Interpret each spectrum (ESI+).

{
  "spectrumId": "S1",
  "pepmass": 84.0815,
  "peaks": [[40.0264,10],[40.9690,21],[41.0394,17,"C3H5+ (loss of C2H5N)"],[42.0350,32],[51.9398,7],[54.9372,24],[55.0538,28,"C4H7+ (loss of CH3N)"],[55.9342,20],[55.9449,19],[56.0492,100,"C3H6N+ (loss of C2H4)"],[57.0694,7,"C4H9+ (loss of HCN)"],[69.0571,6],[81.9595,6],[84.0807,43,"C5H10N+ (precursor)"]]
}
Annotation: Likely formula C5H9N ([M+H]+, ion C5H10N+).
Ranked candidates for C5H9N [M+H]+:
Pentanenitrile, CCCCC#N: 0.22
1,2,3,6-Tetrahydropyridine, C1=CCNCC1: 0.08
Tetrahydropyridine, C1=CNCCC1: 0.03
other: 0.67

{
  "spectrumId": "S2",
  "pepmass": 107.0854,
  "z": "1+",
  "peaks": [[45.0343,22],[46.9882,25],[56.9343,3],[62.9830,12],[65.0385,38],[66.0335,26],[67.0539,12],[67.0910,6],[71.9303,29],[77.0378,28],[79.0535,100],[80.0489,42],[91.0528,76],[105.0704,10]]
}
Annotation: Tentative composition C8H11+. This spectrum alone may not be enough to confirm it.

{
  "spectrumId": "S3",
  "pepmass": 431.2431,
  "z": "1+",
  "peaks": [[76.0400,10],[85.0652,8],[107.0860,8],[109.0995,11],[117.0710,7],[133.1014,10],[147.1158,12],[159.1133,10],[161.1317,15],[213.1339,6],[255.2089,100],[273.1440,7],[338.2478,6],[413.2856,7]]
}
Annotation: Fragments with one fitting formula: 161.1317 C12H17+, 147.1158 C11H15+, 133.1014 C10H13+, 107.0860 C8H11+, 85.0652 C5H9O+, 76.0400 C2H6NO2+. No formula scored well. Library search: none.

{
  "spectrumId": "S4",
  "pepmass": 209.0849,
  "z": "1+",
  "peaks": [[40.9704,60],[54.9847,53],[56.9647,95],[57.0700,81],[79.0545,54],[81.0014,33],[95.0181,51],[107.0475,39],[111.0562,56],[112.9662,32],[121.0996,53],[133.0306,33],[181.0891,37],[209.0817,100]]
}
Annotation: Fragments with one fitting formula: 79.0545 C6H7+, 57.0700 C4H9+. No formula scored well. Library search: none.

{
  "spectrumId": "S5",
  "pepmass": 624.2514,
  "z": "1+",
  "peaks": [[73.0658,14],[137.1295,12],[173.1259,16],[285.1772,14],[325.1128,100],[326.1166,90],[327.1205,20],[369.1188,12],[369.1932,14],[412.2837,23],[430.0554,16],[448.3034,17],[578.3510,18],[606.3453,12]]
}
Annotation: Ranked ion formulas (unconfirmed): C30H39N3NaO10+ (61% of fragment height). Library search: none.

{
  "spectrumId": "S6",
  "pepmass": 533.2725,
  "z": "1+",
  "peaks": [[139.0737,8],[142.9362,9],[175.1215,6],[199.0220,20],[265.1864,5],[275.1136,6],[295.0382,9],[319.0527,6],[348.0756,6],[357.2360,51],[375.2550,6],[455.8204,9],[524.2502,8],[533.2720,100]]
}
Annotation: No formula scored well. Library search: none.

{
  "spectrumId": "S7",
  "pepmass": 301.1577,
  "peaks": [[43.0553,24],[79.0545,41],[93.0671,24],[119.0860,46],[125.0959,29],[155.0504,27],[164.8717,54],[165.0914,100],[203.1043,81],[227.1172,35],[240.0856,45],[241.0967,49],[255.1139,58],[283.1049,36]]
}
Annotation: Fragments with one fitting formula: 165.0914 C10H13O2+, 125.0959 C8H13O+, 119.0860 C9H11+, 79.0545 C6H7+. No formula scored well. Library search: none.

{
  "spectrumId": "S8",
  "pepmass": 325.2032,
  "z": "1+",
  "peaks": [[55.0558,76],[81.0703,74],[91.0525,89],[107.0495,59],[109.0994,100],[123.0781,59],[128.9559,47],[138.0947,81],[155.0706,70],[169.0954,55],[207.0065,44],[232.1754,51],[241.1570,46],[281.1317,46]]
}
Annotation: Fragments with one fitting formula: 155.0706 C8H11O3+, 107.0495 C7H7O+, 81.0703 C6H9+. No formula scored well. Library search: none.

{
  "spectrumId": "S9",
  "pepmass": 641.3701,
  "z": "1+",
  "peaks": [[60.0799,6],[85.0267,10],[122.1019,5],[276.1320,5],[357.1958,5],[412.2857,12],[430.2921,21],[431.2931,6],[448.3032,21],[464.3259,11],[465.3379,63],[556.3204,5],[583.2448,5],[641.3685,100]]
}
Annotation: Mass differences fit C6H8O6 to 465.3379. Fragments with one fitting formula: 60.0799 C3H10N+. No formula scored well. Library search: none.

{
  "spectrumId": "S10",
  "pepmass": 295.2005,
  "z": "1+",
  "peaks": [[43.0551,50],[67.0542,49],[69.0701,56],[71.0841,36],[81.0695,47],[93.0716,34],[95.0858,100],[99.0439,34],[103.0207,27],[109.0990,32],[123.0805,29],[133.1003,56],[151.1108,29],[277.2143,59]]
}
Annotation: Fragments with one fitting formula: 133.1003 C10H13+, 123.0805 C8H11O+, 99.0439 C5H7O2+, 95.0858 C7H11+, 81.0695 C6H9+, 69.0701 C5H9+, 67.0542 C5H7+. No formula scored well. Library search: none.

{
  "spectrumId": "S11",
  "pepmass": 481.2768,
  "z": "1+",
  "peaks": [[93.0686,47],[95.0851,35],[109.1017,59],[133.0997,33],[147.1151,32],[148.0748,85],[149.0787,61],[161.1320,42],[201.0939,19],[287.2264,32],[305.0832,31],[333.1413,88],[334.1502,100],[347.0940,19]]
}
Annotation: Fragments with one fitting formula: 161.1320 C12H17+, 109.1017 C8H13+, 95.0851 C7H11+. No formula scored well. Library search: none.

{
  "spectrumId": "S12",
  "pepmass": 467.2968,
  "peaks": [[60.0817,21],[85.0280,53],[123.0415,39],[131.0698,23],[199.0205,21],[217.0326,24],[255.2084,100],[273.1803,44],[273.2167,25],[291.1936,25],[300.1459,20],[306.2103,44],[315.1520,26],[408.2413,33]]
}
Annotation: Fragments with one fitting formula: 85.0280 C4H5O2+. No formula scored well. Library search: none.

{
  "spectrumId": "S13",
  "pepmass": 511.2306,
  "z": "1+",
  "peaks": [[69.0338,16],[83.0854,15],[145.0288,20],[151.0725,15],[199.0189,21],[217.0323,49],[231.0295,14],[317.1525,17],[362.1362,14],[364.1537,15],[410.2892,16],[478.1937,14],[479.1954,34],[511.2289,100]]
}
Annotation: Fragments with one fitting formula: 83.0854 C6H11+, 69.0338 C4H5O+. No formula scored well. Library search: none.

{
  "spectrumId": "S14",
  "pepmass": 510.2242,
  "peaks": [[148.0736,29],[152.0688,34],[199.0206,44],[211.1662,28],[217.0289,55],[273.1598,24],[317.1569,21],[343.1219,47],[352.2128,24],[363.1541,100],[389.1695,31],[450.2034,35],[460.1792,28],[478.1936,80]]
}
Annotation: Mass differences fit C2H4O2 to 450.2034. No formula scored well. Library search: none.

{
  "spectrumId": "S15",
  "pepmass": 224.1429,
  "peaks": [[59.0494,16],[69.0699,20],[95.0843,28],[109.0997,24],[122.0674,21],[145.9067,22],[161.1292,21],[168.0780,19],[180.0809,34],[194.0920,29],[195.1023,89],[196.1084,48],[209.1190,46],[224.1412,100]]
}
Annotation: Fragments with one fitting formula: 69.0699 C5H9+, 59.0494 C3H7O+. No formula scored well. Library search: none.

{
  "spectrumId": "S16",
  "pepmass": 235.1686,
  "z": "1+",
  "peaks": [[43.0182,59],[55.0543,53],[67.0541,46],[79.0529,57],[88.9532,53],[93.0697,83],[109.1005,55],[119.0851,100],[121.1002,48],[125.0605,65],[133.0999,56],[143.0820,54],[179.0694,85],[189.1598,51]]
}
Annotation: Fragments with one fitting formula: 121.1002 C9H13+, 119.0851 C9H11+, 109.1005 C8H13+, 93.0697 C7H9+, 67.0541 C5H7+, 55.0543 C4H7+, 43.0182 C2H3O+. No formula scored well. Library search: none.

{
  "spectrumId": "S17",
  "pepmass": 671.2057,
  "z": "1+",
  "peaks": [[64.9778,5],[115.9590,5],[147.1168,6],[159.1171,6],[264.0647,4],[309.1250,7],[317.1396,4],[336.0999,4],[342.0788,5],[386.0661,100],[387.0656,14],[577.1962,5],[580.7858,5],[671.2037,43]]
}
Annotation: Fragments with one fitting formula: 159.1171 C12H15+, 147.1168 C11H15+. No formula scored well. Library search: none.

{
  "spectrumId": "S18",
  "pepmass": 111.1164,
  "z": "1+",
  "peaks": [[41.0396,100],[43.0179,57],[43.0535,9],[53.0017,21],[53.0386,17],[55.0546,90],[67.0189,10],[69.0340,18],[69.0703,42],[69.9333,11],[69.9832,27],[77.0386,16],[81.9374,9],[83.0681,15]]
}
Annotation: Tentative composition C8H15+. A better scan would help confirm this.

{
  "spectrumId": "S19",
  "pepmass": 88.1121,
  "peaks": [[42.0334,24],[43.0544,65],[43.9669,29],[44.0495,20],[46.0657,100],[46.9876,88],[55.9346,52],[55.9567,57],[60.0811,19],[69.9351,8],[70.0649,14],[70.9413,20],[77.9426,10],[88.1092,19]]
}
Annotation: Likely formula C5H13N ([M+H]+, ion C5H14N+). Much of the strong signal is not assigned to this ion.

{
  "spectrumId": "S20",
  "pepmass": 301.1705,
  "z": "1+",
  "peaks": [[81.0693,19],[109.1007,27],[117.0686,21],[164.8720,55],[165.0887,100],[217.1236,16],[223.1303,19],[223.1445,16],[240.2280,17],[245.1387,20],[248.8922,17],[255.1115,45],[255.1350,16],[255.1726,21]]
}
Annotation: Fragments with one fitting formula: 109.1007 C8H13+, 81.0693 C6H9+. No formula scored well. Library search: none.

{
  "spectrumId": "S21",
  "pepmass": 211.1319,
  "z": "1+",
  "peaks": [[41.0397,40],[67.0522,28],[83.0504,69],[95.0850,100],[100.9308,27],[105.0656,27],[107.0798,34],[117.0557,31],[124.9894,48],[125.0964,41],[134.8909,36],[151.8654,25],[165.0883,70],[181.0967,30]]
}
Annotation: Fragments with one fitting formula: 125.0964 C8H13O+, 95.0850 C7H11+. No formula scored well. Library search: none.

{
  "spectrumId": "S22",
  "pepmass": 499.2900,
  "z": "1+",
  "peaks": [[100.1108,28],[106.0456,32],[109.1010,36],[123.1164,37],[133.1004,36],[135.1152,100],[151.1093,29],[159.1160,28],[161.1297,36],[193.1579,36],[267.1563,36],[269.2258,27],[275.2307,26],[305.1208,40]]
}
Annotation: Fragments with one fitting formula: 159.1160 C12H15+, 133.1004 C10H13+, 123.1164 C9H15+, 109.1010 C8H13+. No formula scored well. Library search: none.

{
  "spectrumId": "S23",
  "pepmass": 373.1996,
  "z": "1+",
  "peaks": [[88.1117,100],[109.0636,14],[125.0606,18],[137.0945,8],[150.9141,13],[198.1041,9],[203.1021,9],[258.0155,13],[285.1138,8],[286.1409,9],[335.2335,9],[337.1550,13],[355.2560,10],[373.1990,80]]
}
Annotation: Tentative composition C22H29O5+. A better scan would help confirm this. Much of the strong signal is not assigned to this ion.

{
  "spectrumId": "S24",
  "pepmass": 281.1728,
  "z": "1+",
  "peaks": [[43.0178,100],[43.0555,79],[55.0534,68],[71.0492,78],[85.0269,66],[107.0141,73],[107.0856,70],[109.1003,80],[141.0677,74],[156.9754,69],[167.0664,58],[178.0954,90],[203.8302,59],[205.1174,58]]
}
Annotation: Fragments with one fitting formula: 109.1003 C8H13+, 71.0492 C4H7O+, 55.0534 C4H7+, 43.0178 C2H3O+. No formula scored well. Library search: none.

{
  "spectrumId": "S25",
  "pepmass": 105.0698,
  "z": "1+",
  "peaks": [[46.9870,2],[51.0234,100,"C4H3+ (loss of C4H6)"],[55.9348,6],[71.9274,4],[76.9314,2],[77.0385,86,"C6H5+ (loss of C2H4)"],[78.0441,5],[79.0531,21],[89.0368,3],[103.0550,17],[105.0697,21,"C8H9+ (precursor)"]]
}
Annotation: The ion is C8H9+. A better scan would help confirm this.

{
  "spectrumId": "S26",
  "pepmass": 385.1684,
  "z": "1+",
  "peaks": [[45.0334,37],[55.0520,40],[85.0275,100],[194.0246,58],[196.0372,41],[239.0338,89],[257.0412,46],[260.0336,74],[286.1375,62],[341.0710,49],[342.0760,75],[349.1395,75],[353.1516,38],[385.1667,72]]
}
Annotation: Fragments with one fitting formula: 85.0275 C4H5O2+, 45.0334 C2H5O+. No formula scored well. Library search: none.

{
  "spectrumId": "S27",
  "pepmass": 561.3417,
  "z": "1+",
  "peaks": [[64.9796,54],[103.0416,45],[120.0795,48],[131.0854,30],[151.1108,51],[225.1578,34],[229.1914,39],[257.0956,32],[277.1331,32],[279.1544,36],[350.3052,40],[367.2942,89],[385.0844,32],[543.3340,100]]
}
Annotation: Mass differences fit H2O to 543.3340. Fragments with one fitting formula: 131.0854 C10H11+. No formula scored well. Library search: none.

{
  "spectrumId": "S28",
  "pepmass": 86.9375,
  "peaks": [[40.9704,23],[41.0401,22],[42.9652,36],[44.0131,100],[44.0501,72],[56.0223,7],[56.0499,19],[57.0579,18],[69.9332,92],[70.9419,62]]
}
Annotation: No formula scored well. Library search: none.

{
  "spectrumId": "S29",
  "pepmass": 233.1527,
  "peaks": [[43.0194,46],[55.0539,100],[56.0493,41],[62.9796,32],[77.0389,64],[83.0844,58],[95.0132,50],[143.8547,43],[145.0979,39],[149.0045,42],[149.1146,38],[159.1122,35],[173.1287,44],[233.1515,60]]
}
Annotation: Fragments with one fitting formula: 95.0132 C5H3O2+, 77.0389 C6H5+, 56.0493 C3H6N+, 55.0539 C4H7+. No formula scored well. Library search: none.

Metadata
Source: Homo sapiens
Mass spectrometer: 6545 Q-TOF LC/MS
Data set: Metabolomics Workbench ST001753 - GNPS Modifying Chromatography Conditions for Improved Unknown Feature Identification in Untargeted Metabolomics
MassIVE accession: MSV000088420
